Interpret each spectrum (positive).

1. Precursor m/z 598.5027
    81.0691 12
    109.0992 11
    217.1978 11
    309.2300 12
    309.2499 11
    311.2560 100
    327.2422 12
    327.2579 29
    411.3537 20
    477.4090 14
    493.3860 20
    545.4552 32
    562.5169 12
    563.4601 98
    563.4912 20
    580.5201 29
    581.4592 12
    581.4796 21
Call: The ion is C35H68NO6+. This scan alone may not settle the call. Elutes at 599 s.

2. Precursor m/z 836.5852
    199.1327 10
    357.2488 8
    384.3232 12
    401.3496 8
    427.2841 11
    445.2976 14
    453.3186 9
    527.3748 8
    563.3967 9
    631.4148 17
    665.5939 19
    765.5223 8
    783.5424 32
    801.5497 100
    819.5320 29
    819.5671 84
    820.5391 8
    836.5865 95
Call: Likely formula C47H78O11 ([M+NH4]+, ion C47H82NO11+). This scan alone may not settle the call. Confidence 0.77. Elutes at 600 s.
Annotated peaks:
- 199.1327: C11H19O3+
- 427.2841: C27H39O4+
- 445.2976: C27H41O5+
- 453.3186: C33H41O+
- 527.3748: C33H51O5+
- 563.3967: C33H55O7+
- 665.5939: C45H77O3+ (C2H5NO8 lost)
- 765.5223: C43H73O11+ (C4H9N lost)
- 783.5424: C47H75O9+ (2 H2O + NH3 lost)
- 801.5497: C47H77O10+ (H2O + NH3 lost)
- 819.5671: C47H79O11+ (NH3 lost)
- 836.5865: C47H82NO11+ (precursor)

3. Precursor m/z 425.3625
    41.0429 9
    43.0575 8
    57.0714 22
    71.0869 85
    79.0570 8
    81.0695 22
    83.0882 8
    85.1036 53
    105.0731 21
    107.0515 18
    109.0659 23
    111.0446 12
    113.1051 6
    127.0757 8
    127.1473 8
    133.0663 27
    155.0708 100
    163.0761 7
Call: [M+H]+ of C26H48O4, probably DINCH, CC(C)CCCCCCOC(=O)C1CCCCC1C(=O)OCCCCCCC(C)C. Class: Fatty Acyls. Confidence 0.75. Elutes at 600 s.
Chance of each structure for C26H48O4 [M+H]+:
- DINCH, CC(C)CCCCCCOC(=O)C1CCCCC1C(=O)OCCCCCCC(C)C (0.75)
- CC(C)CCCCCCCOC(=O)C1CCCCC1C(=O)OCCCCCC(C)C (0.06)
- CC(C)CCCCCCCCCCOC(=O)C1CCCCC1C(=O)OCCC(C)C (0.03)
- none of these (0.16)
Annotated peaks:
- 71.0869: C5H11+ from *CCC(C)C
- 81.0695: C6H9+
- 109.0659: C7H9O+
- 111.0446: C6H7O2+
- 127.0757: C7H11O2+
- 127.1473: C9H19+ from *CCCCCCC(C)C
- 133.0663: C9H9O+
- 155.0708: C8H11O3+
- 163.0761: C10H11O2+

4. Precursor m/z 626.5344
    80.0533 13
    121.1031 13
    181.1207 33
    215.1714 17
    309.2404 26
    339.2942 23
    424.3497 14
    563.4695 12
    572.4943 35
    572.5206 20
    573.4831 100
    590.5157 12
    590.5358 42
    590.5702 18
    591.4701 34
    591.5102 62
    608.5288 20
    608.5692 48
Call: Best ion formula, uncertain: C37H72NO6+. Elutes at 600 s.

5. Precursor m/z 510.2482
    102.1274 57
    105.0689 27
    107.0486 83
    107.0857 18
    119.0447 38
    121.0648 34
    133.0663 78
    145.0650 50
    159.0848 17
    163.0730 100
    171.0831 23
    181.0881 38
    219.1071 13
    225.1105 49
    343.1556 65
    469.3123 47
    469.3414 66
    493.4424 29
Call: Best ion formula, uncertain: C29H36NO7+. This ion alone may not settle the call. Confidence 0.88. Elutes at 601 s.
Annotated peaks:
- 102.1274: C6H16N+
- 105.0689: C8H9+
- 107.0486: C7H7O+
- 107.0857: C8H11+
- 121.0648: C8H9O+
- 133.0663: C9H9O+
- 145.0650: C10H9O+
- 181.0881: C13H11N+•
- 343.1556: C20H23O5+ (C9H13NO2 lost)

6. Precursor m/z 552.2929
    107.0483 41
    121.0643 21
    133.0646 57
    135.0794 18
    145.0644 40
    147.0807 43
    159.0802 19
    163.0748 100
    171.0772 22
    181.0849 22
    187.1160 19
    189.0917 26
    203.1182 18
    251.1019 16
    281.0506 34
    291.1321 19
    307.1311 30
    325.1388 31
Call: Unknown. Elutes at 602 s.

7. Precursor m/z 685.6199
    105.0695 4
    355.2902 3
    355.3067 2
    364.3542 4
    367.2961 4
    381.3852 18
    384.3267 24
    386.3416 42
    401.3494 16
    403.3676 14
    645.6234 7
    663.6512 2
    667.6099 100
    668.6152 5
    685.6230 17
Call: Likely formula C44H80N2O3 ([M+H]+, ion C44H81N2O3+). Elutes at 602 s.

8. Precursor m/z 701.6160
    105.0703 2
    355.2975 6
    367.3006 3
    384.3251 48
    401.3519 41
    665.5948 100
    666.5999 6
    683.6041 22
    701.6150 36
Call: [M+H]+ of C44H80N2O4; a weak lead is CCCCCCC(O)CCCCCCCCCCC(=O)NCc1cccc(CNC(=O)CCCCCCCCCCC(O)CCCCCC)c1 or something close to it. Class: Fatty Acyls. Confidence 0.55. Elutes at 602 s.
Chance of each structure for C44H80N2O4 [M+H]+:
- CCCCCCC(O)CCCCCCCCCCC(=O)NCc1cccc(CNC(=O)CCCCCCCCCCC(O)CCCCCC)c1 (0.55)
- CCCCCCC(O)CCCCCCCCCCC(=O)NCc1ccc(CNC(=O)CCCCCCCCCCC(O)CCCCCC)cc1 (0.05)
- none of these (0.40)
Annotated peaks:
- 355.2975: C20H39N2O3+
- 384.3251: C26H42NO+
- 401.3519: C26H45N2O+
- 665.5948: C44H77N2O2+ (2 H2O lost)
- 701.6150: C44H81N2O4+ (precursor)

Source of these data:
Source given for the study: unidentified soil organisms
MS platform: TripleTOF 5600
Run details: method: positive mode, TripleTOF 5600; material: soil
Dataset: Nitrogen deposition soil samples
Tags: untargeted soil metabolomics
